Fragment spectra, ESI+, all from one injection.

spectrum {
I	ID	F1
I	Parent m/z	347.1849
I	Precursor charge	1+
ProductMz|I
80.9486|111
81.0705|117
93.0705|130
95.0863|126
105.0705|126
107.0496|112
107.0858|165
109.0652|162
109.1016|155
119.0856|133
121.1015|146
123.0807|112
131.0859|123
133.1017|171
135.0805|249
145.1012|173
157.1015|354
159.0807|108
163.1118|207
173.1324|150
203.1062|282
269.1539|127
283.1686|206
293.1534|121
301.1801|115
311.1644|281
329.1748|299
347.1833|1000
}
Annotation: Mass differences fit H2O to 329.1748, 2 H2O to 311.1644, 3 H2O to 293.1534, CH2O2 + H2O to 283.1686. Low-mass fragments fit 173.1324 C13H17+, 163.1118 C11H15O+, 157.1015 C12H13+, 131.0859 C10H11+, 123.0807 C8H11O+, 119.0856 C9H11+, 109.1016 C8H13+, 109.0652 C7H9O+, 107.0858 C8H11+, 107.0496 C7H7O+, 105.0705 C8H9+, 95.0863 C7H11+, 93.0705 C7H9+, 81.0705 C6H9+. Elutes at 8.3 min.

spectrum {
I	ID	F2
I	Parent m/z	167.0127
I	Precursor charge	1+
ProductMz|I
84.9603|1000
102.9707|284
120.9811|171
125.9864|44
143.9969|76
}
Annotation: Likely inorganic or metal-containing ion. Estimated probability 0.80. Elutes at 8.2 min.

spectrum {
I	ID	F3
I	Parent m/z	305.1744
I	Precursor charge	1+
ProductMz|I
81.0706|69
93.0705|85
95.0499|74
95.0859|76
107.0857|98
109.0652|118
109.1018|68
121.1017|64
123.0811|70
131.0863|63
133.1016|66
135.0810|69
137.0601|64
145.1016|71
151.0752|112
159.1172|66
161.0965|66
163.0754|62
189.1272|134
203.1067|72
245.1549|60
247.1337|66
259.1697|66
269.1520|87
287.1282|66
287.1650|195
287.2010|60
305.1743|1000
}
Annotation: Ion formula C18H25O4+; adduct and structure open. This scan alone may not settle the call. Estimated probability 0.98. Elutes at 8.2 min.
Annotated peaks: m/z 81.0706 C6H9+; m/z 93.0705 C7H9+; m/z 95.0499 C6H7O+; m/z 95.0859 C7H11+; m/z 107.0857 C8H11+ loss of C10H14O4; m/z 109.0652 C7H9O+ loss of C11H16O3; m/z 109.1018 C8H13+ loss of C10H12O4; m/z 123.0811 C8H11O+ loss of C10H14O3; m/z 131.0863 C10H11+ loss of C8H14O4; m/z 137.0601 C8H9O2+ loss of C10H16O2; m/z 151.0752 C9H11O2+ loss of C9H14O2; m/z 159.1172 C12H15+ loss of C6H10O4; m/z 161.0965 C11H13O+ loss of C7H12O3; m/z 163.0754 C10H11O2+ loss of C8H14O2; m/z 189.1272 C13H17O+ loss of C5H8O3; m/z 203.1067 C13H15O2+ loss of C5H10O2; m/z 245.1549 C16H21O2+ loss of C2H4O2; m/z 247.1337 C15H19O3+ loss of C3H6O; m/z 259.1697 C17H23O2+ loss of CH2O2; m/z 287.1650 C18H23O3+ loss of H2O; m/z 305.1743 C18H25O4+ (precursor)

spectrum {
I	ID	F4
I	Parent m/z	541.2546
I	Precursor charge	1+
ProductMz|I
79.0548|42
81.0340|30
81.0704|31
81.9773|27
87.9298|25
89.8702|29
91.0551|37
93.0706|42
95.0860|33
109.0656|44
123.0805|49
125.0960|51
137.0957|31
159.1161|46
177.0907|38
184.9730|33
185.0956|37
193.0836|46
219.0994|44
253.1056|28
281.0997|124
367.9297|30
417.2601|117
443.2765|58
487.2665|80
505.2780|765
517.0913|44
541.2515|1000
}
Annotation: Mass differences fit HCl to 505.2780. Low-mass fragments fit 125.0960 C8H13O+, 123.0805 C8H11O+, 109.0656 C7H9O+, 93.0706 C7H9+, 79.0548 C6H7+. Elutes at 8.2 min.

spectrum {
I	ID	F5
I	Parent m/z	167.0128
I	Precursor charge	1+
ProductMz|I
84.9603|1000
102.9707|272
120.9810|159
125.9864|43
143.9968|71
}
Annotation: Likely inorganic or metal-containing ion. Estimated probability 0.80. Elutes at 8.4 min.

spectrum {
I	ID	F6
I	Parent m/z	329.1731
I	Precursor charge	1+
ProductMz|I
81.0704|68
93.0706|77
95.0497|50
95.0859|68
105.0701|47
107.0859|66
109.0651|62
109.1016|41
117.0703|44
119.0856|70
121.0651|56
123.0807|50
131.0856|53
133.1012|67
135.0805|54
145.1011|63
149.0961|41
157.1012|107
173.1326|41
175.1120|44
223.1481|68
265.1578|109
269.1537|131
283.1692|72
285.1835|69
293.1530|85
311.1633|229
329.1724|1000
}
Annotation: Mass differences fit H2O to 311.1633, 2 H2O to 293.1530, C2H4O2 to 269.1537, CH2O2 + H2O to 265.1578. Low-mass fragments fit 173.1326 C13H17+, 157.1012 C12H13+, 149.0961 C10H13O+, 131.0856 C10H11+, 123.0807 C8H11O+, 121.0651 C8H9O+, 119.0856 C9H11+, 117.0703 C9H9+, 109.1016 C8H13+, 109.0651 C7H9O+, 107.0859 C8H11+, 105.0701 C8H9+, 95.0859 C7H11+, 95.0497 C6H7O+, 93.0706 C7H9+, 81.0704 C6H9+. Elutes at 8.3 min.

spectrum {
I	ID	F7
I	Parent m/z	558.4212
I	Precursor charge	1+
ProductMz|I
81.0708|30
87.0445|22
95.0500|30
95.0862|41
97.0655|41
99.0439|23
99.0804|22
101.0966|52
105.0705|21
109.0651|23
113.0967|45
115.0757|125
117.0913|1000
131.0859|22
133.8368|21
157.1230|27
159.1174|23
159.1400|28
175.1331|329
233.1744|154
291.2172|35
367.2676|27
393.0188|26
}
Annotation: Tentatively PPG (9), CC(O)COC(C)COC(C)COC(C)COC(C)COC(C)COC(C)COC(C)COC(C)CO (C27H56O10, [M+NH4]+). Class: Organooxygen compounds. Estimated probability 0.66. Elutes at 8.5 min.
Candidates for C27H56O10 [M+NH4]+, with the chance of each: PPG (9), CC(O)COC(C)COC(C)COC(C)COC(C)COC(C)COC(C)COC(C)COC(C)CO, p=0.66; other, p=0.34
Annotated peaks: m/z 95.0862 C7H11+; m/z 97.0655 C6H9O+; m/z 101.0966 C6H13O+; m/z 113.0967 C7H13O+; m/z 115.0757 C6H11O2+; m/z 117.0913 C6H13O2+; m/z 175.1331 C9H19O3+; m/z 233.1744 C12H25O4+

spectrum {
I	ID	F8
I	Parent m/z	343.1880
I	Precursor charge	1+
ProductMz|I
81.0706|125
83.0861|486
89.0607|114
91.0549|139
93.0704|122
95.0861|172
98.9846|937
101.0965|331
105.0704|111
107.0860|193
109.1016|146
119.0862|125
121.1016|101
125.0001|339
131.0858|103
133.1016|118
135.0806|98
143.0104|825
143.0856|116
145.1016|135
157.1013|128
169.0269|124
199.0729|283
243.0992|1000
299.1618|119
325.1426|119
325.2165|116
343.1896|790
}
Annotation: Tentatively bis(2-butoxyethyl) 2-hydroxyethyl phosphate, CCCCOCCOP(=O)(OCCO)OCCOCCCC (C14H31O7P, [M+H]+). Class: Organic phosphoric acids and derivatives. Estimated probability 0.57. Elutes at 8.2 min.
Candidates for C14H31O7P [M+H]+, with the chance of each: bis(2-butoxyethyl) 2-hydroxyethyl phosphate, CCCCOCCOP(=O)(OCCO)OCCOCCCC, p=0.57; CCCCOCCOCCOP(=O)(O)OCCOCCCC (in silico), p=0.05; other, p=0.38
Annotated peaks: m/z 81.0706 C6H9+; m/z 83.0861 C6H11+; m/z 89.0607 C4H9O2+; m/z 91.0549 C7H7+; m/z 93.0704 C7H9+; m/z 95.0861 C7H11+; m/z 98.9846 H4O4P+; m/z 101.0965 C6H13O+; m/z 105.0704 C8H9+; m/z 107.0860 C8H11+; m/z 109.1016 C8H13+; m/z 119.0862 C9H11+; m/z 125.0001 C2H6O4P+; m/z 131.0858 C10H11+; m/z 143.0104 C2H8O5P+; m/z 143.0856 C11H11+; m/z 157.1013 C12H13+ loss of C2H19O7P; m/z 169.0269 C4H10O5P+ loss of C10H22O2; m/z 199.0729 C6H16O5P+ loss of C8H16O2; m/z 243.0992 C8H20O6P+ loss of C6H12O; m/z 299.1618 C12H28O6P+ loss of C2H4O; m/z 343.1896 C14H32O7P+ (precursor)

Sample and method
Source given for the study: environmental samples
Mass spectrometer: Q Exactive
Sample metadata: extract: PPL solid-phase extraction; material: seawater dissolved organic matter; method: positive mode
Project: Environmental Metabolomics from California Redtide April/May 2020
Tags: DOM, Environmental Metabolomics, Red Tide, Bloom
